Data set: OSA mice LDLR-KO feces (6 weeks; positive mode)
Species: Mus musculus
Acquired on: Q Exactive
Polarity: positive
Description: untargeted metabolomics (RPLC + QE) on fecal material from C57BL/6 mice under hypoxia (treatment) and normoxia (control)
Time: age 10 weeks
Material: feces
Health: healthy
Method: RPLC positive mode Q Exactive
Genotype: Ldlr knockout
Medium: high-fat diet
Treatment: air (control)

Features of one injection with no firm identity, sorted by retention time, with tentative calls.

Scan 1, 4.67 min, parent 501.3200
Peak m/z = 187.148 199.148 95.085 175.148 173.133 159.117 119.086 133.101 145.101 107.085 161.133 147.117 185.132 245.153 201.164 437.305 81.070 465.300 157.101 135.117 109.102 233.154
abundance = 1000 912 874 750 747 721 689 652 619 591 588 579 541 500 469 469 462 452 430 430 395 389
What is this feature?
Mass differences fit 2 H2O to 465.300, CH2O2 + H2O to 437.305. Small ions: 173.133 C13H17+, 161.133 C12H17+, 159.117 C12H15+, 157.101 C12H13+, 147.117 C11H15+, 145.101 C11H13+, 135.117 C10H15+, 133.101 C10H13+, 119.086 C9H11+, 109.102 C8H13+, 107.085 C8H11+, 95.085 C7H11+, 81.070 C6H9+.

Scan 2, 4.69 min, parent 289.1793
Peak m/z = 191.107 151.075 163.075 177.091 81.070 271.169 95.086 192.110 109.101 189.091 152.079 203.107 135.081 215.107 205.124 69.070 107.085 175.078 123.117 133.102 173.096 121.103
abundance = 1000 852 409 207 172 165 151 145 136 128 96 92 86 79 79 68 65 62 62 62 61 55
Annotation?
Likely formula C18H24O3 ([M+H]+, ion C18H25O3+). Confidence 0.78.
Assigned peaks: 271.169 = C18H23O2+ loss of H2O; 215.107 = C14H15O2+ loss of C4H10O; 205.124 = C13H17O2+ loss of C5H8O; 203.107 = C13H15O2+ loss of C5H10O; 191.107 = C12H15O2+ loss of C6H10O; 189.091 = C12H13O2+; 177.091 = C11H13O2+; 173.096 = C12H13O+; 163.075 = C10H11O2+; 151.075 = C9H11O2+; 135.081 = C9H11O+; 133.102 = C10H13+; 123.117 = C9H15+; 121.103 = C9H13+; 109.101 = C8H13+; 107.085 = C8H11+; 95.086 = C7H11+; 81.070 = C6H9+; 69.070 = C5H9+

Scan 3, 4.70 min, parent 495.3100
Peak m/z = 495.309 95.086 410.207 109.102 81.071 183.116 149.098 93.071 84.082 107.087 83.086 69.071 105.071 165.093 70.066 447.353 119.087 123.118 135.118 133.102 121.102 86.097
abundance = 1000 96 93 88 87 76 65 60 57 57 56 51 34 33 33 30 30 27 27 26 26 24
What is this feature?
Small ions: 135.118 C10H15+, 123.118 C9H15+, 121.102 C9H13+, 109.102 C8H13+, 107.087 C8H11+, 105.071 C8H9+, 95.086 C7H11+, 93.071 C7H9+, 86.097 C5H12N+, 84.082 C5H10N+, 83.086 C6H11+, 81.071 C6H9+, 70.066 C4H8N+, 69.071 C5H9+.

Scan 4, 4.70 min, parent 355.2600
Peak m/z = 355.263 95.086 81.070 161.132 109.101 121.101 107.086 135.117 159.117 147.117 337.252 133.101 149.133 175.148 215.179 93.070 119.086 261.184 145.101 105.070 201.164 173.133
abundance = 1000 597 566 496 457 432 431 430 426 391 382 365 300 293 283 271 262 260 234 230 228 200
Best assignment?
Tentative formulas, best first: C19H35N2O4+ (91% of fragment height). Mass differences fit H2O to 337.252. Small ions: 173.133 C13H17+, 161.132 C12H17+, 159.117 C12H15+, 149.133 C11H17+, 147.117 C11H15+, 145.101 C11H13+, 135.117 C10H15+, 133.101 C10H13+, 121.101 C9H13+, 119.086 C9H11+, 109.101 C8H13+, 107.086 C8H11+, 105.070 C8H9+, 95.086 C7H11+, 93.070 C7H9+, 81.070 C6H9+.

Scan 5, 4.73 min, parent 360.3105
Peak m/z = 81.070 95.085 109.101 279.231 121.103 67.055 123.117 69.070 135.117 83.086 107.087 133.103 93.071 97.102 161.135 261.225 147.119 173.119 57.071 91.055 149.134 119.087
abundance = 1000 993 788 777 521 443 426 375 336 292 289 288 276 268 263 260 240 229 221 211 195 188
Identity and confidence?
Likely formula C20H38O4 ([M+NH4]+, ion C20H42NO4+). Confidence 0.86.
Assigned peaks: 279.231 = C18H31O2+ loss of C2H11NO2; 135.117 = C10H15+; 123.117 = C9H15+; 121.103 = C9H13+; 119.087 = C9H11+; 109.101 = C8H13+; 107.087 = C8H11+; 97.102 = C7H13+; 95.085 = C7H11+; 93.071 = C7H9+; 91.055 = C7H7+; 83.086 = C6H11+; 81.070 = C6H9+; 69.070 = C5H9+; 67.055 = C5H7+; 57.071 = C4H9+

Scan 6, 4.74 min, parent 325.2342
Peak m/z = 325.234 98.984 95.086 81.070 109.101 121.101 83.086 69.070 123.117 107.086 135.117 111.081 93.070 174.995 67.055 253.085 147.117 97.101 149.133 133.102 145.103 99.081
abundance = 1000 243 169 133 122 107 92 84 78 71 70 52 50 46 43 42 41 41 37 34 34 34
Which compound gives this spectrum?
Best ion formula, uncertain: C19H33O4+. A better scan would help confirm this. Confidence 0.63.
Assigned peaks: 325.234 = precursor; 149.133 = C11H17+; 147.117 = C11H15+; 135.117 = C10H15+; 133.102 = C10H13+; 123.117 = C9H15+; 121.101 = C9H13+; 111.081 = C7H11O+; 109.101 = C8H13+; 107.086 = C8H11+; 99.081 = C6H11O+; 97.101 = C7H13+; 95.086 = C7H11+; 93.070 = C7H9+; 83.086 = C6H11+; 81.070 = C6H9+; 69.070 = C5H9+; 67.055 = C5H7+

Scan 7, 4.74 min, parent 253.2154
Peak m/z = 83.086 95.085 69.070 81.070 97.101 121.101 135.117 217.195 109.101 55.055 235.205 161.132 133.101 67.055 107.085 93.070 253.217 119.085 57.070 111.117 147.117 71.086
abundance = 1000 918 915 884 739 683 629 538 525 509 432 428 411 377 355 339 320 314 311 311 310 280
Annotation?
Mass differences fit H2O to 235.205, 2 H2O to 217.195. Small ions: 135.117 C10H15+, 121.101 C9H13+, 111.117 C8H15+, 109.101 C8H13+, 107.085 C8H11+, 97.101 C7H13+, 95.085 C7H11+, 93.070 C7H9+, 83.086 C6H11+, 81.070 C6H9+, 71.086 C5H11+, 69.070 C5H9+, 67.055 C5H7+, 57.070 C4H9+, 55.055 C4H7+.

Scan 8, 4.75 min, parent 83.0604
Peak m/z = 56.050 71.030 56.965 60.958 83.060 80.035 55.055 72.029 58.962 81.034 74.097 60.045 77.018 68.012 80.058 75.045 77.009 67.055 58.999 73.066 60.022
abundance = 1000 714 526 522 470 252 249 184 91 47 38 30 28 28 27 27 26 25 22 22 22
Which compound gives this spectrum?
Ion formula C4H7N2+; adduct and structure open. A better scan would help confirm this. Some main peaks are unassigned, so the spectrum may be mixed.

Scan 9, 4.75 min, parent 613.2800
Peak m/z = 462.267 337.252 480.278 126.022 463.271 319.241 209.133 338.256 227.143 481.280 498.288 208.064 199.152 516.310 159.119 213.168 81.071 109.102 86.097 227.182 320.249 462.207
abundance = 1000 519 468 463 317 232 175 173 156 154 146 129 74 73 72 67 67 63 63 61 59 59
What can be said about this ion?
[M+NH4]+ of C26H45NO10S2; a weak lead is 3-Sulfocholyltaurine, CC(CCC(=O)NCCS(=O)(=O)O)C1CCC2C3C(O)CC4CC(OS(=O)(=O)O)CCC4(C)C3CC(O)C12C or something close to it. Class: Steroids and steroid derivatives. Confidence 0.52.
Assigned peaks: 498.288 = C23H48NO6S2+; 227.182 = C14H27S+; 227.143 = C16H19O+; 213.168 = C13H25S+; 208.064 = C7H14NO4S+; 199.152 = C12H23S+; 159.119 = C9H19S+; 126.022 = C2H8NO3S+; 109.102 = C8H13+; 86.097 = C5H12N+; 81.071 = C6H9+
Ranked candidates for C26H45NO10S2 [M+NH4]+: 3-Sulfocholyltaurine, CC(CCC(=O)NCCS(=O)(=O)O)C1CCC2C3C(O)CC4CC(OS(=O)(=O)O)CCC4(C)C3CC(O)C12C 0.28; CC(CCC(=O)NCCS(=O)(=O)O)C1CCC2C3C(OS(=O)(=O)O)CC4CC(O)CCC4(C)C3CC(O)C12C 0.14; CC(CCC(=O)NCCS(=O)(=O)O)C1CCC2C3C(O)CC4CC(O)CCC4(C)C3CC(OS(=O)(=O)O)C12C (in silico) 0.03; not listed 0.55

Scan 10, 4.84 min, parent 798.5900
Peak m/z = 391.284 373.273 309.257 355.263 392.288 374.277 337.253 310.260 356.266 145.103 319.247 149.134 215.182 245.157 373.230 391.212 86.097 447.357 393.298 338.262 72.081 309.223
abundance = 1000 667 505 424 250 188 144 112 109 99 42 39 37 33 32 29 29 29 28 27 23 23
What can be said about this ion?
[2M+NH4]+ of C24H38O4; a weak lead is 12-Ketolithocholic acid, CC(CCC(=O)O)C1CCC2C3CCC4CC(O)CCC4(C)C3CC(=O)C12C or something close to it. This ion alone may not settle the call. Confidence 0.66.
Assigned peaks: 391.284 = C24H39O4+; 373.273 = C24H37O3+; 355.263 = C24H35O2+; 337.253 = C24H33O+; 319.247 = C17H35O5+; 309.257 = C23H33+

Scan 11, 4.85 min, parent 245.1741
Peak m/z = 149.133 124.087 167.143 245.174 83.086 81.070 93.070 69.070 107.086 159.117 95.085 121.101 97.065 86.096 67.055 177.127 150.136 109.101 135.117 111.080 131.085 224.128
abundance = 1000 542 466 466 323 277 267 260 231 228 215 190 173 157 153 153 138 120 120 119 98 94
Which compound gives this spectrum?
Small ions: 109.101 C8H13+, 95.085 C7H11+, 86.096 C5H12N+, 83.086 C6H11+, 81.070 C6H9+, 69.070 C5H9+, 67.055 C5H7+.

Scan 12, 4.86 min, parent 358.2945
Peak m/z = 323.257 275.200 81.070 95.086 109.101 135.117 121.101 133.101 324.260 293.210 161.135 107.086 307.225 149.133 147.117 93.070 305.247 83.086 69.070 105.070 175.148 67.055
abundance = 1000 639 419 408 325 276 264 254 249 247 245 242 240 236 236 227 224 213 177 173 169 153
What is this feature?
Best ion formula, uncertain: C20H40NO4+. Confidence 0.62.
Assigned peaks: 323.257 = C20H35O3+ loss of H2O + NH3; 305.247 = C20H33O2+ loss of 2 H2O + NH3; 175.148 = C13H19+; 149.133 = C11H17+; 147.117 = C11H15+; 135.117 = C10H15+; 133.101 = C10H13+; 121.101 = C9H13+; 109.101 = C8H13+; 107.086 = C8H11+; 105.070 = C8H9+; 95.086 = C7H11+; 93.070 = C7H9+; 83.086 = C6H11+; 81.070 = C6H9+; 69.070 = C5H9+; 67.055 = C5H7+

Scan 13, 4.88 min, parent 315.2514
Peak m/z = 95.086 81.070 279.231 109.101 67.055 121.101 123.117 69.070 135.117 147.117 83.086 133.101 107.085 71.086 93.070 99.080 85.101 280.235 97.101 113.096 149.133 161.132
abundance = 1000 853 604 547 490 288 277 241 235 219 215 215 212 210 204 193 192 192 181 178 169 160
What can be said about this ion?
Likely formula C18H34O4 ([M+H]+, ion C18H35O4+). A better scan would help confirm this. Confidence 0.73.
Assigned peaks: 279.231 = C18H31O2+ loss of 2 H2O; 161.132 = C12H17+; 149.133 = C11H17+; 147.117 = C11H15+; 135.117 = C10H15+; 133.101 = C10H13+; 123.117 = C9H15+; 121.101 = C9H13+; 113.096 = C7H13O+; 109.101 = C8H13+; 107.085 = C8H11+; 99.080 = C6H11O+; 97.101 = C7H13+; 95.086 = C7H11+; 93.070 = C7H9+; 85.101 = C6H13+; 83.086 = C6H11+; 81.070 = C6H9+; 71.086 = C5H11+; 69.070 = C5H9+; 67.055 = C5H7+

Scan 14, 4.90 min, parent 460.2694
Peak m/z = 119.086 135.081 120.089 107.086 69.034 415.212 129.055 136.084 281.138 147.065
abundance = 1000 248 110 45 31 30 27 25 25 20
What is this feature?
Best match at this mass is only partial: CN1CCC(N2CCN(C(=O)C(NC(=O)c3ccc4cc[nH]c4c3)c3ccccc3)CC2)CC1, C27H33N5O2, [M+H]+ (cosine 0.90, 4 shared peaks). Small ions: 119.086 C9H11+.

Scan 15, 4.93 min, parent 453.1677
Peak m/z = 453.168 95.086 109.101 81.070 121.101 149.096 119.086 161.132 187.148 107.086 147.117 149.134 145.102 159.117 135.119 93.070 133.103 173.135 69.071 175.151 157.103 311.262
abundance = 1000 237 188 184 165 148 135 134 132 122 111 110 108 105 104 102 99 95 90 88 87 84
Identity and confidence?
Small ions: 159.117 C12H15+, 147.117 C11H15+, 145.102 C11H13+, 121.101 C9H13+, 119.086 C9H11+, 109.101 C8H13+, 107.086 C8H11+, 95.086 C7H11+, 93.070 C7H9+, 81.070 C6H9+, 69.071 C5H9+.

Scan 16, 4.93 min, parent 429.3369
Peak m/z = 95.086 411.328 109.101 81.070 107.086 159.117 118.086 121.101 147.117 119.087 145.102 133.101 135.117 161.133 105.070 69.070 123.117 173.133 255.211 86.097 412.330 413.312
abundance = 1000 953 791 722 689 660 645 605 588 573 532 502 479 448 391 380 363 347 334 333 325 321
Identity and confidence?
Mass differences fit H2O to 411.328. Small ions: 173.133 C13H17+, 161.133 C12H17+, 147.117 C11H15+, 145.102 C11H13+, 135.117 C10H15+, 133.101 C10H13+, 123.117 C9H15+, 121.101 C9H13+, 118.086 C5H12NO2+, 109.101 C8H13+, 107.086 C8H11+, 105.070 C8H9+, 95.086 C7H11+, 86.097 C5H12N+, 81.070 C6H9+, 69.070 C5H9+.

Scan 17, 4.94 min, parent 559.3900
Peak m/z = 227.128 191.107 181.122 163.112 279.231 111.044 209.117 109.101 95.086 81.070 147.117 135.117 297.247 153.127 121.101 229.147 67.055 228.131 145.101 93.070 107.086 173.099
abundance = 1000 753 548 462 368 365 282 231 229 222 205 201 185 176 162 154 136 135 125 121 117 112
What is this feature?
Likely formula C30H54O9 ([M+H]+, ion C30H55O9+). Confidence 0.77.
Assigned peaks: 279.231 = C18H31O2+; 227.128 = C12H19O4+; 209.117 = C12H17O3+; 191.107 = C12H15O2+; 181.122 = C11H17O2+; 163.112 = C11H15O+; 153.127 = C10H17O+; 147.117 = C11H15+; 145.101 = C11H13+; 135.117 = C10H15+; 121.101 = C9H13+; 111.044 = C6H7O2+; 109.101 = C8H13+; 107.086 = C8H11+; 95.086 = C7H11+; 93.070 = C7H9+; 81.070 = C6H9+; 67.055 = C5H7+

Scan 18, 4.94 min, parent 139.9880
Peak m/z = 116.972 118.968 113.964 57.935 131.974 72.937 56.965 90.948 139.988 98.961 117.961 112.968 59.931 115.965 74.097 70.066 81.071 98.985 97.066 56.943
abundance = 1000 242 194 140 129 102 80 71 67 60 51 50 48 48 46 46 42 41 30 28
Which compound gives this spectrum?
Reads as inorganic or metal-containing ion. Confidence 0.80.

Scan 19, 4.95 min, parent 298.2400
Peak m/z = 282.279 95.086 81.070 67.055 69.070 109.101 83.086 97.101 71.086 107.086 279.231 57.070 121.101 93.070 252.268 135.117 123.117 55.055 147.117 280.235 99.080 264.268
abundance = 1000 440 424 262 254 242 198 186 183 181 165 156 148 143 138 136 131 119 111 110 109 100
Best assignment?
Small ions: 135.117 C10H15+, 123.117 C9H15+, 121.101 C9H13+, 109.101 C8H13+, 107.086 C8H11+, 97.101 C7H13+, 95.086 C7H11+, 93.070 C7H9+, 83.086 C6H11+, 81.070 C6H9+, 71.086 C5H11+, 69.070 C5H9+, 67.055 C5H7+, 57.070 C4H9+, 55.055 C4H7+.

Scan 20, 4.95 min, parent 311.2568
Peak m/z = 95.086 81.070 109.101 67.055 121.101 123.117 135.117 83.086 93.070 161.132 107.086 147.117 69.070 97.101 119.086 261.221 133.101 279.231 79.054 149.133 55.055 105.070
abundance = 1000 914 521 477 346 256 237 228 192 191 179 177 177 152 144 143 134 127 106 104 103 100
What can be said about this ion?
Ion formula C19H35O3+; adduct and structure open. A better scan would help confirm this. Confidence 0.98.
Assigned peaks: 279.231 = C18H31O2+ loss of CH4O; 261.221 = C18H29O+ loss of CH6O2; 161.132 = C12H17+; 149.133 = C11H17+; 147.117 = C11H15+; 135.117 = C10H15+; 133.101 = C10H13+; 123.117 = C9H15+; 121.101 = C9H13+; 119.086 = C9H11+; 109.101 = C8H13+; 107.086 = C8H11+; 105.070 = C8H9+; 97.101 = C7H13+; 95.086 = C7H11+; 93.070 = C7H9+; 83.086 = C6H11+; 81.070 = C6H9+; 79.054 = C6H7+; 69.070 = C5H9+; 67.055 = C5H7+; 55.055 = C4H7+

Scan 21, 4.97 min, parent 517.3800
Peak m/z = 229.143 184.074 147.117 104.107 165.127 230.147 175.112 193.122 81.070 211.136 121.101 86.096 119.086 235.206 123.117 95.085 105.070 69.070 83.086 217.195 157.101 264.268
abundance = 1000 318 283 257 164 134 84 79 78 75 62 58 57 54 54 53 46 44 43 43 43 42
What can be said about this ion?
Small ions: 147.117 C11H15+, 123.117 C9H15+, 121.101 C9H13+, 119.086 C9H11+, 104.107 C5H14NO+, 95.085 C7H11+, 86.096 C5H12N+, 81.070 C6H9+.

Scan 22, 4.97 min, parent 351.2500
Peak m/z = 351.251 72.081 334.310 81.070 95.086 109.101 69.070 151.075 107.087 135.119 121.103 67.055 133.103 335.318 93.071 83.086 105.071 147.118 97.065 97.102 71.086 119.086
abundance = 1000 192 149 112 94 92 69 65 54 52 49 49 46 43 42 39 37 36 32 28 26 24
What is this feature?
Ion formula C21H35O4+; adduct and structure open. A better scan would help confirm this. Confidence 0.96.
Assigned peaks: 351.251 = precursor; 151.075 = C9H11O2+; 147.118 = C11H15+; 119.086 = C9H11+; 109.101 = C8H13+; 107.087 = C8H11+; 105.071 = C8H9+; 97.102 = C7H13+; 97.065 = C6H9O+; 95.086 = C7H11+; 93.071 = C7H9+; 83.086 = C6H11+; 81.070 = C6H9+; 71.086 = C5H11+; 69.070 = C5H9+; 67.055 = C5H7+
Ranked candidates for C21H34O4 [M+H]+: 10-Gingerol, CCCCCCCCCC(O)CC(=O)CCc1ccc(O)c(OC)c1 0.14; not listed 0.86
